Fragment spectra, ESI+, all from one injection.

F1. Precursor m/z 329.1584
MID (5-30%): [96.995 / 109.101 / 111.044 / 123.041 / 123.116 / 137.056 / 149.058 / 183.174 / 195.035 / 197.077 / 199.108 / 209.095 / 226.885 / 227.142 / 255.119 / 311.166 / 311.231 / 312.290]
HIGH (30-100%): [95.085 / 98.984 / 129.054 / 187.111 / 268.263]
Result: Fragments with one fitting formula: 129.054 C6H9O3+, 123.116 C9H15+, 109.101 C8H13+, 95.085 C7H11+. Eluted at 17.7 min.

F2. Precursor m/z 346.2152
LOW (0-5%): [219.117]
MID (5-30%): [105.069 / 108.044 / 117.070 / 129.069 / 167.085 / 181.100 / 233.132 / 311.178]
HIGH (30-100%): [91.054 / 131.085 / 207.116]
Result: Best ion formula, uncertain: C24H28NO+. Eluted at 17.7 min.
Peaks:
  91.054 = C7H7+
  105.069 = C8H9+
  117.070 = C9H9+
  129.069 = C10H9+
  131.085 = C10H11+
  167.085 = C13H11+
  181.100 = C14H13+
  207.116 = C16H15+
  219.117 = C17H15+
  233.132 = C18H17+
  311.178 = C24H23+

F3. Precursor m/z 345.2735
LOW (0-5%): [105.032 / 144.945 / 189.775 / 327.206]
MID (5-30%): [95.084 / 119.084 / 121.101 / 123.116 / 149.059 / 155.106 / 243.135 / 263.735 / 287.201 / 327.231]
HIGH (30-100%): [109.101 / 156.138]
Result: Ranked ion formulas (unconfirmed): C18H37N2O4+ (score 0.67, explains 56%). The first would be C18H36N2O4 as [M+H]+. Assuming C18H37N2O4+: main product ions: 156.138 C9H18NO+, 155.106 C9H15O2+, 149.059 C9H9O2+, 123.116 C9H15+, 121.101 C9H13+, 119.084 C9H11+, 109.101 C8H13+, 105.032 C7H5O+, 95.084 C7H11+. Eluted at 17.8 min.

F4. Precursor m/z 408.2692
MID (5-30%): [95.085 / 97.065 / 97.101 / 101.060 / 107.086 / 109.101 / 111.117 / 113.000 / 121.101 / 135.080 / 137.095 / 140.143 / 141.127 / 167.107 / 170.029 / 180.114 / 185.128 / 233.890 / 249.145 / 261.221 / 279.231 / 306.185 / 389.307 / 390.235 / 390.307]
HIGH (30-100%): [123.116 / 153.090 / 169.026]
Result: Fragments with one fitting formula: 140.143 C9H18N+, 135.080 C9H11O+, 123.116 C9H15+, 121.101 C9H13+, 111.117 C8H15+, 109.101 C8H13+, 107.086 C8H11+, 101.060 C5H9O2+, 97.101 C7H13+, 97.065 C6H9O+, 95.085 C7H11+. Eluted at 17.9 min.

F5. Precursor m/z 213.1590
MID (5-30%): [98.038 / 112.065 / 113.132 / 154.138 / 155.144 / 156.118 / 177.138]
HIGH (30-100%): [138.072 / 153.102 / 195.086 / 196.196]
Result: C11H21N2O2+; most likely C11H20N2O2 as [M+H]+. No structure assigned. Much of the strong signal is not assigned to this ion. Eluted at 18.0 min.

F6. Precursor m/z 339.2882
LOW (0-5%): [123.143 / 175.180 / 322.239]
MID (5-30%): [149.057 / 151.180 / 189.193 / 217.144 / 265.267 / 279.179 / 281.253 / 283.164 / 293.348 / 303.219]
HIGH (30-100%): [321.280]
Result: Best ion formula, uncertain: C21H39O3+. Eluted at 18.0 min.

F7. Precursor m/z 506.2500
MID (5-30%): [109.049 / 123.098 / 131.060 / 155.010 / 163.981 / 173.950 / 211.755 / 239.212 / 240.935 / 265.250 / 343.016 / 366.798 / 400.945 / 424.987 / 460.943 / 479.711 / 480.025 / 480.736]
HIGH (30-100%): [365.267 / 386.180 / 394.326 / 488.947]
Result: Fragments with one fitting formula: 131.060 C8H7N2+, 109.049 C3H9O4+. Eluted at 18.2 min.

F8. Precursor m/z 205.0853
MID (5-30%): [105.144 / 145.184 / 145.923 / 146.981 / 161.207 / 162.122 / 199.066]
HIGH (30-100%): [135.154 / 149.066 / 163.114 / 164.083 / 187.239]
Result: Composition C12H13O3+; not identified further. This scan alone may not settle the call. Much of the strong signal is not assigned to this ion. Eluted at 18.2 min.

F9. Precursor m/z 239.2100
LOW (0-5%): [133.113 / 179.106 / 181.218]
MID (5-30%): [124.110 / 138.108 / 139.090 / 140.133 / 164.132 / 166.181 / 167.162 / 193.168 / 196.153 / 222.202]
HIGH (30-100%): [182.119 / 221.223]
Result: Composition C14H27N2O+; not identified further. This scan alone may not settle the call. Much of the strong signal is not assigned to this ion. Eluted at 18.3 min.

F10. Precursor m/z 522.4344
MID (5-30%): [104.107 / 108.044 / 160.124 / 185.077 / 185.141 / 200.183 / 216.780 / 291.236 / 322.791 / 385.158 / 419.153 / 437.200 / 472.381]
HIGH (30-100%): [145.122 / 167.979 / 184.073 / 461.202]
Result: Fragments with one fitting formula: 145.122 C8H17O2+, 104.107 C5H14NO+. Eluted at 18.3 min.

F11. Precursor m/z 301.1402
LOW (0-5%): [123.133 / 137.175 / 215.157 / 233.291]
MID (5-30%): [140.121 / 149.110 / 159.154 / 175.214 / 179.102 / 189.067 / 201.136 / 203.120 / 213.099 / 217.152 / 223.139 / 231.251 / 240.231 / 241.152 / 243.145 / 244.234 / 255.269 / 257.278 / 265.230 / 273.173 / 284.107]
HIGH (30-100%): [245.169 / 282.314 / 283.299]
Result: Best ion formula, uncertain: C16H22NaO4+. This scan alone may not settle the call. Much of the strong signal is not assigned to this ion. Eluted at 18.4 min.

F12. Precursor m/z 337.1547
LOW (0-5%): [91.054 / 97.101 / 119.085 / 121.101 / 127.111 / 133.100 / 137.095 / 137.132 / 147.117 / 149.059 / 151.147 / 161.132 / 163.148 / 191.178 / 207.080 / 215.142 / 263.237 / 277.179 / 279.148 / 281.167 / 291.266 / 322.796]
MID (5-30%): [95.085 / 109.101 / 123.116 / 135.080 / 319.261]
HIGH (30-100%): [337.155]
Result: Fragments with one fitting formula: 163.148 C12H19+, 161.132 C12H17+, 151.147 C11H19+, 137.132 C10H17+, 135.080 C9H11O+, 133.100 C10H13+, 127.111 C8H15O+, 123.116 C9H15+, 121.101 C9H13+, 119.085 C9H11+, 109.101 C8H13+, 97.101 C7H13+, 95.085 C7H11+, 91.054 C7H7+. Commonly read as 91.054 (benzyl or tropylium), though other structures fit. Eluted at 18.4 min.

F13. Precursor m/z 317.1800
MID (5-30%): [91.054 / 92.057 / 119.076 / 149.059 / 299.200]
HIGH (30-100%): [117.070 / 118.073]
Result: Fragments with one fitting formula: 117.070 C9H9+, 91.054 C7H7+. Ranked ion formulas (unconfirmed): C13H25N4O5+ (score 0.22, explains 62%). Eluted at 18.5 min.

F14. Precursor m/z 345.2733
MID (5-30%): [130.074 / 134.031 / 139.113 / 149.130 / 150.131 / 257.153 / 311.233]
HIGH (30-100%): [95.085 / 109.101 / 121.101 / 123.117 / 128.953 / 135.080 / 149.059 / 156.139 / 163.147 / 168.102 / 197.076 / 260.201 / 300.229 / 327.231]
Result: Fragments with one fitting formula: 135.080 C9H11O+, 123.117 C9H15+, 121.101 C9H13+, 109.101 C8H13+, 95.085 C7H11+. Eluted at 18.8 min.

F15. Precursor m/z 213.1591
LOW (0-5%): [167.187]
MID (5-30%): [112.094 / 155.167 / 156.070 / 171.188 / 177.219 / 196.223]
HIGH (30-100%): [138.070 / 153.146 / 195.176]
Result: Composition C11H21N2O2+; not identified further. This scan alone may not settle the call. Much of the strong signal is not assigned to this ion. Eluted at 19.1 min.

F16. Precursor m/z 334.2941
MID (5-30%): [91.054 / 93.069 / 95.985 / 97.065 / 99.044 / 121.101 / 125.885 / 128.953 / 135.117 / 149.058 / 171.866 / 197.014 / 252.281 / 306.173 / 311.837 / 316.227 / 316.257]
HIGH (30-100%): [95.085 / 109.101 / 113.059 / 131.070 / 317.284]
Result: Fragments with one fitting formula: 131.070 C6H11O3+, 121.101 C9H13+, 113.059 C6H9O2+, 109.101 C8H13+, 99.044 C5H7O2+, 97.065 C6H9O+, 95.085 C7H11+, 93.069 C7H9+, 91.054 C7H7+. Commonly read as 91.054 (benzyl or tropylium), though other structures fit. Ranked ion formulas (unconfirmed): C18H40NO4+ (score 0.31, explains 61%). Eluted at 19.2 min.

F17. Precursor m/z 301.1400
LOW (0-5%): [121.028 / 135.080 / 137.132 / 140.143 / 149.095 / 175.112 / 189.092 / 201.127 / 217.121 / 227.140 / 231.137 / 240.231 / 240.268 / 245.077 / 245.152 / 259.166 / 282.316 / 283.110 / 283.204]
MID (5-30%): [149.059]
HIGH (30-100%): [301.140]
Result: C16H22NaO4+; most likely C16H22O4 as [M+Na]+. No structure assigned. Eluted at 19.4 min.
Peaks:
  121.028 = C7H5O2+
  135.080 = C9H11O+
  137.132 = C10H17+
  149.059 = C9H9O2+
  149.095 = C10H13O+
  175.112 = C12H15O+
  201.127 = C14H17O+
  217.121 = C14H17O2+
  227.140 = C14H20NaO+
  231.137 = C15H19O2+
  245.077 = C12H14NaO4+
  245.152 = C14H22NaO2+
  301.140 = precursor
Ranked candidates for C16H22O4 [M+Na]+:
  0.06 Dibutyl phthalate, CCCCOC(=O)c1ccccc1C(=O)OCCCC
  0.05 Dibutyl terephthalate, CCCCOC(=O)c1ccc(C(=O)OCCCC)cc1
  0.89 other

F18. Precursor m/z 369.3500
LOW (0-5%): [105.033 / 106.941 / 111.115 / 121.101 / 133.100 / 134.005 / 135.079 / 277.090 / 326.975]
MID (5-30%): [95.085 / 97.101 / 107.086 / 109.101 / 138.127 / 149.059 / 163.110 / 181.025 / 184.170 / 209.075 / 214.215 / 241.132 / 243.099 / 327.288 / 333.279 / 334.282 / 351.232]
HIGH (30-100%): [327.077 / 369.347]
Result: Fragments with one fitting formula: 138.127 C9H16N+, 109.101 C8H13+, 97.101 C7H13+, 95.085 C7H11+. Eluted at 19.8 min.

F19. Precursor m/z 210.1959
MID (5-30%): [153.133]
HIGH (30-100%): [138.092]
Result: Composition C12H24N3+; not identified further. This scan alone may not settle the call. Much of the strong signal is not assigned to this ion. Eluted at 19.8 min.

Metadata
Organism: Homo sapiens
Mass spectrometer: LTQ Orbitrap Velos
Study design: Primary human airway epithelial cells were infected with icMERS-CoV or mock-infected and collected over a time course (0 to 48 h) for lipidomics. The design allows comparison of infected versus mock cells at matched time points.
Material: primary human airway epithelial cells
Treatment: mock infection
Extract: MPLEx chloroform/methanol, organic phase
Time: 48 h
Method: lipidomics, positive mode, LTQ Orbitrap Velos, HSS T3 column
Study: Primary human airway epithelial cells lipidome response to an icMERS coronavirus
